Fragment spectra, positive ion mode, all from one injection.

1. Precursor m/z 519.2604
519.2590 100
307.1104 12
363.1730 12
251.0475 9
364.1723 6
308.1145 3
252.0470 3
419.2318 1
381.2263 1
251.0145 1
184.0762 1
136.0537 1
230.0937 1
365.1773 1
Ion formula probably C24H40N4NaO5S+. Another ion of the same compound would help confirm this. Estimated probability 0.66. Retention time: 7.0 min.
Peak formulas, by exact mass: 136.0537 = C3H10N3OS+ | 381.2263 = C20H30N4NaO2+ loss of C4H10O3S | 519.2590 = C24H40N4NaO5S+ precursor

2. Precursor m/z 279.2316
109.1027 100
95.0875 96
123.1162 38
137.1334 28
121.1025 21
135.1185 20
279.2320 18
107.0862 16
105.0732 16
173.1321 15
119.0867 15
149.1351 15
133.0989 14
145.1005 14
Composition C18H31O2+; not identified further. This scan alone may not settle the call. Much of the strong signal is not assigned to this ion. Retention time: 7.0 min.

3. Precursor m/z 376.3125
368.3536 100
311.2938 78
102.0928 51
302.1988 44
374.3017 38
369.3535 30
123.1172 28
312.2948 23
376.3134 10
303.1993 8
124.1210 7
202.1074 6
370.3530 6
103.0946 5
Fragments with one fitting formula: 123.1172 C9H15+, 102.0928 C5H12NO+. Formula: undetermined. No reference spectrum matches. Retention time: 7.1 min.

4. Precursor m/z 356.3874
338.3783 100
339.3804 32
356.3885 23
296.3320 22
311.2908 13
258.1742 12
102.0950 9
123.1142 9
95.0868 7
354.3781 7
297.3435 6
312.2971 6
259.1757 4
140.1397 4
Ion C23H50NO+, likely [M+H]+ of C23H49NO; structure open. This scan alone may not settle the call. Estimated probability 0.79. Retention time: 7.1 min.
Candidates for C23H49NO [M+H]+, with the chance of each: 1-(icosylamino)propan-2-ol, CCCCCCCCCCCCCCCCCCCCNCC(C)O 12% | 1-aminotricosan-2-ol, CCCCCCCCCCCCCCCCCCCCCC(O)CN 3% | something else 85%
Peak formulas, by exact mass: 95.0868 = C7H11+ | 296.3320 = C20H42N+ loss of C3H8O | 338.3783 = C23H48N+ loss of H2O | 356.3885 = C23H50NO+ precursor

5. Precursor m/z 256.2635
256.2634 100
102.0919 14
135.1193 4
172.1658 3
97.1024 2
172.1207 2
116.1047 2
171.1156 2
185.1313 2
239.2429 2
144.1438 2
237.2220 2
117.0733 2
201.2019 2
Ion C16H34NO+, likely [M+H]+ of C16H33NO; structure open. Retention time: 7.2 min.

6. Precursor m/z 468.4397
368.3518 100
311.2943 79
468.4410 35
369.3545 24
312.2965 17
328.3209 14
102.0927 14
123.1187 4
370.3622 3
[M+H]+ of C29H57NO3; a weak lead is CCCCCCCCCCCCCCCCCC(=O)OCCN1C(C)(C)CC(O)CC1(C)C or something close to it. Class: Fatty Acyls. Estimated probability 0.63. Retention time: 7.2 min.
Candidates for C29H57NO3 [M+H]+, with the chance of each: CCCCCCCCCCCCCCCCCC(=O)OCCN1C(C)(C)CC(O)CC1(C)C 63% | something else 37%
Peak formulas, by exact mass: 102.0927 = C5H12NO+ | 311.2943 = C20H39O2+ loss of C9H19NO | 328.3209 = C20H42NO2+ loss of C9H16O | 368.3518 = C23H46NO2+ loss of C6H12O | 468.4410 = C29H58NO3+ precursor

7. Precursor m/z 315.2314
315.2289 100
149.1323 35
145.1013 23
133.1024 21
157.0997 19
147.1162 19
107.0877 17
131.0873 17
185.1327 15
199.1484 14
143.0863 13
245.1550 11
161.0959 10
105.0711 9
Formula candidates: C21H31O2+ (score 0.58, explains 53%). Under C21H31O2+: assigned ions: 245.1550 C16H21O2+, 199.1484 C15H19+, 185.1327 C14H17+, 161.0959 C11H13O+, 149.1323 C11H17+, 145.1013 C11H13+, 143.0863 C11H11+, 133.1024 C10H13+, 105.0711 C8H9+. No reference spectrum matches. Retention time: 7.3 min.

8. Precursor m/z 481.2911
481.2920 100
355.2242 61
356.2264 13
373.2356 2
Ion C28H42NaO5+, likely [M+Na]+ of C28H42O5; structure open. Class: Prenol lipids. Estimated probability 0.84. Retention time: 7.3 min.
Candidates for C28H42O5 [M+Na]+, with the chance of each: Chaxine B, CC(C)C(C)C=CC(C)C1CCC2C(=CC(=O)OC3(C)CCC(O)CC3=O)C(=O)CCC21C 30% | CC(C)C(C)C=CC(C)C1CCC2C(=CC(=O)OC3CCC(C)(O)C(=O)C3)C(=O)CCC21C 5% | something else 65%
Peak formulas, by exact mass: 355.2242 = C21H32NaO3+ loss of C7H10O2 | 481.2920 = C28H42NaO5+ precursor

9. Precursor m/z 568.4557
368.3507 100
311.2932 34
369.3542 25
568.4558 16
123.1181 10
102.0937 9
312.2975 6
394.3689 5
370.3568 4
Ion formula probably C33H62NO6+. This scan alone may not settle the call. Retention time: 7.4 min.

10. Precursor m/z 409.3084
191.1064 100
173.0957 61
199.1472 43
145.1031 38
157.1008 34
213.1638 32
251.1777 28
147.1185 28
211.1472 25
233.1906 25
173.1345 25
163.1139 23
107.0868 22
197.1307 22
Ion formula probably C28H41O2+. Another ion of the same compound would help confirm this. Retention time: 7.4 min.

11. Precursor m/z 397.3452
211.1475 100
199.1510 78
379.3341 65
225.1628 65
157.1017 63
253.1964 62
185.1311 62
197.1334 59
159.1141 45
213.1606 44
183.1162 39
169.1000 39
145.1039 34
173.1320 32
Ion formula probably C28H45O+. Another ion of the same compound would help confirm this. Retention time: 7.4 min.

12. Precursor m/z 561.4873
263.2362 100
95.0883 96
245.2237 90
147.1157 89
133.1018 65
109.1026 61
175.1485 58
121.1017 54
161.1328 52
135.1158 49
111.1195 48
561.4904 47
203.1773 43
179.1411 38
Composition C36H65O4+; not identified further. This scan alone may not settle the call. Retention time: 7.4 min.

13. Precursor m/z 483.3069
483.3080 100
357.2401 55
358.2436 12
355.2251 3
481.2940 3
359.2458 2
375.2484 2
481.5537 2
Ion formula probably C28H44NaO5+. Estimated probability 0.66. Retention time: 7.4 min.
Candidates for C28H44O5 [M+Na]+, with the chance of each: Chaxine D, CC(C)C(C)CCC(C)C1CCC2C(=CC(=O)OC3(C)CCC(O)CC3=O)C(=O)CCC21C 23% | something else 77%
Peak formulas, by exact mass: 355.2251 = C21H32NaO3+ loss of C7H12O2 | 357.2401 = C21H34NaO3+ loss of C7H10O2 | 483.3080 = C28H44NaO5+ precursor

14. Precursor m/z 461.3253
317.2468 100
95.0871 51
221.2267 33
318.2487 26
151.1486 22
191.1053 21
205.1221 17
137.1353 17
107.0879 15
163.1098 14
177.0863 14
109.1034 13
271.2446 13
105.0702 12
Ion formula probably C28H45O5+. Retention time: 7.4 min.

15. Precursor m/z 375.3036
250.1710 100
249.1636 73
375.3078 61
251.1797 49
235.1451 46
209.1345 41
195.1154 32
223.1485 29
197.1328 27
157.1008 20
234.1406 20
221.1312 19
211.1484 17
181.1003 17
Ion formula probably C28H39+. This scan alone may not settle the call. Estimated probability 0.76. Retention time: 7.5 min.
Peak formulas, by exact mass: 157.1008 = C12H13+ | 197.1328 = C15H17+ loss of C13H22 | 209.1345 = C16H17+ loss of C12H22 | 211.1484 = C16H19+ loss of C12H20 | 223.1485 = C17H19+ loss of C11H20 | 234.1406 = C18H18+• | 249.1636 = C19H21+ loss of C9H18 | 250.1710 = C19H22+• | 251.1797 = C19H23+ loss of C9H16 | 375.3078 = C28H39+ precursor

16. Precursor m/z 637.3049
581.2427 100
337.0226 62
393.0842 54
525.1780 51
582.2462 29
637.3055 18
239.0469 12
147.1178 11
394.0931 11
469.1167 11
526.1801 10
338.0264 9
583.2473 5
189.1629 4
Ion formula probably C33H51O8P2+. Retention time: 7.5 min.

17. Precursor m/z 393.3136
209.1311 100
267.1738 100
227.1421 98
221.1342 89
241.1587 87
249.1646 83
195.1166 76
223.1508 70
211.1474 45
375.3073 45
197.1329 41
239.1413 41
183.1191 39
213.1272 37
Ion formula probably C28H41O+. Retention time: 7.6 min.

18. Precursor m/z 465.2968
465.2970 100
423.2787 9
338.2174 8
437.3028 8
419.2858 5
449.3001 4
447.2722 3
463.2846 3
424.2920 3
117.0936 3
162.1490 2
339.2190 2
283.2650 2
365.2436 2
Ion formula probably C28H42NaO4+. Another ion of the same compound would help confirm this. Retention time: 7.7 min.

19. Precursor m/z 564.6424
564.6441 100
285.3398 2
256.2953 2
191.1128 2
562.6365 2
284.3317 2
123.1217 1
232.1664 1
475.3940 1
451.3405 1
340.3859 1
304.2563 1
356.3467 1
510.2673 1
Ion formula probably C39H82N+. Retention time: 7.7 min.

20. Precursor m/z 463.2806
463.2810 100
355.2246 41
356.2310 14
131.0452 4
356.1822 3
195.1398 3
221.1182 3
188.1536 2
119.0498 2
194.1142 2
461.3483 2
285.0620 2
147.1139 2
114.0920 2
Ion C28H40NaO4+, likely [M+Na]+ of C28H40O4; structure open. Class: Prenol lipids. Estimated probability 0.75. Retention time: 7.8 min.
Candidates for C28H40O4 [M+Na]+, with the chance of each: Jiangxienone, CC(C)C(C)C=CC(C)C1CCC2C(=CC(=O)OC3(C)CCC=CC3=O)C(=O)CCC21C 38% | (14beta,22e)-9,14-dihydroxyergosta-4,7,22-triene-3,6-dione, CC(C)C(C)C=CC(C)C1CCC2(O)C3=CC(=O)C4=CC(=O)CCC4(C)C3(O)CCC12C 4% | CC(C)C(C)CCC(C)C1C=CC2C(=CC(=O)OC3(C)CCC=CC3=O)C(=O)CCC21C (in silico) 4% | something else 54%
Peak formulas, by exact mass: 119.0498 = C8H7O+ | 195.1398 = C12H19O2+ | 221.1182 = C13H17O3+ | 355.2246 = C21H32NaO3+ loss of C7H8O | 463.2810 = C28H40NaO4+ precursor

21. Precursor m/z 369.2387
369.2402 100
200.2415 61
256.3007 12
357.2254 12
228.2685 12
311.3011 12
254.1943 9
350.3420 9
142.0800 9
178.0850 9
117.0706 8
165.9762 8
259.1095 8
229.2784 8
Composition C22H34NaO3+; not identified further. Another ion of the same compound would help confirm this. Retention time: 7.8 min.

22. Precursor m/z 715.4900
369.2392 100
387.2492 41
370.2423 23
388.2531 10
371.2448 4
Ion formula probably C44H68NaO6+. Estimated probability 0.68. Retention time: 7.8 min.
Peak formulas, by exact mass: 369.2392 = C22H34NaO3+

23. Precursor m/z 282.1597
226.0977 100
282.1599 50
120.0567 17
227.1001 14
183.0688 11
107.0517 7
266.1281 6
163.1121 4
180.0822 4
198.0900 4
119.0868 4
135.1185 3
Tentatively 2-(benzotriazol-2-yl)-6-tert-butyl-4-methylphenol, Cc1cc(-n2nc3ccccc3n2)c(O)c(C(C)(C)C)c1 (C17H19N3O, [M+H]+). Class: Azoles. Estimated probability 0.54. Retention time: 7.8 min.
Candidates for C17H19N3O [M+H]+, with the chance of each: 2-(benzotriazol-2-yl)-6-tert-butyl-4-methylphenol, Cc1cc(-n2nc3ccccc3n2)c(O)c(C(C)(C)C)c1 54% | 2-(benzotriazol-2-yl)-6-tert-butyl-3-methylphenol, Cc1ccc(C(C)(C)C)c(O)c1-n1nc2ccccc2n1 5% | 2-(benzotriazol-2-yl)-4-tert-butyl-6-methylphenol, Cc1cc(C(C)(C)C)cc(-n2nc3ccccc3n2)c1O 3% | 2-(benzotriazol-2-yl)-5-tert-butyl-4-methylphenol, Cc1cc(-n2nc3ccccc3n2)c(O)cc1C(C)(C)C 3% | something else 35%
Peak formulas, by exact mass: 120.0567 = C6H6N3+ loss of C11H14O | 163.1121 = C11H15O+ loss of C6H5N3 | 180.0822 = C13H10N+ loss of C4H10N2O | 183.0688 = C12H9NO+• | 226.0977 = C13H12N3O+ loss of C4H8 | 266.1281 = C16H16N3O+ loss of CH4 | 282.1599 = C17H20N3O+ precursor

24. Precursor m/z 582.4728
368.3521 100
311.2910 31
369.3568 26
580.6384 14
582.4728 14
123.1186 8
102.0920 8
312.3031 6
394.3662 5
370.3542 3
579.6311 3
Composition C34H64NO6+; not identified further. This scan alone may not settle the call. Estimated probability 0.91. Retention time: 7.8 min.
Peak formulas, by exact mass: 102.0920 = C5H12NO+ | 368.3521 = C23H46NO2+ | 582.4728 = C34H64NO6+ precursor

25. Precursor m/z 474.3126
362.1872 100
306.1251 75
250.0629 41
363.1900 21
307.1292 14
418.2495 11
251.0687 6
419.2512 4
Ion formula probably C28H45NO3P+. Class: Benzene and substituted derivatives. Estimated probability 0.72. Retention time: 7.8 min.
Candidates for C28H44NO3P [M+H]+, with the chance of each: CC(C)(C)c1ccc(OP(N)(=O)Oc2ccc(C(C)(C)C)cc2C(C)(C)C)c(C(C)(C)C)c1 (in silico) 18% | something else 82%
Peak formulas, by exact mass: 250.0629 = C12H13NO3P+ | 306.1251 = C16H21NO3P+ loss of C12H24 | 362.1872 = C20H29NO3P+ loss of C8H16 | 418.2495 = C24H37NO3P+ loss of C4H8

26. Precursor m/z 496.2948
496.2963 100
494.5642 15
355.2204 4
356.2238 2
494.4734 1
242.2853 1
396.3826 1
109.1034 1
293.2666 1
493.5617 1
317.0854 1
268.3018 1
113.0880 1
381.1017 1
Ion formula probably C28H44NNaO3P+. Another ion of the same compound would help confirm this. Retention time: 7.8 min.

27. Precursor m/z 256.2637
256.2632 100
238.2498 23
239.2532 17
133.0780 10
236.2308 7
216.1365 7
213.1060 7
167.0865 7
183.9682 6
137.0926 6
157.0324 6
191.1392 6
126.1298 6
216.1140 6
Composition C16H34NO+; not identified further. This scan alone may not settle the call. Retention time: 8.0 min.

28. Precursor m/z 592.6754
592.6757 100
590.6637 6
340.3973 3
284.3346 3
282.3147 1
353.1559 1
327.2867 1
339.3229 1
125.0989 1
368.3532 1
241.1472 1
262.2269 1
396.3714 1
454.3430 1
Ion formula probably C41H86N+. Retention time: 8.0 min.

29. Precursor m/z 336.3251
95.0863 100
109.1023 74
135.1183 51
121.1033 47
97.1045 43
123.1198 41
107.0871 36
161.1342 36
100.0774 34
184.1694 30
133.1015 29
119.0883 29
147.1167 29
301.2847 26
Ion formula probably C22H42NO+. This scan alone may not settle the call. Retention time: 8.0 min.

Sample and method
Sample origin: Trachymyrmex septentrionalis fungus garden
Instrument: maXis
This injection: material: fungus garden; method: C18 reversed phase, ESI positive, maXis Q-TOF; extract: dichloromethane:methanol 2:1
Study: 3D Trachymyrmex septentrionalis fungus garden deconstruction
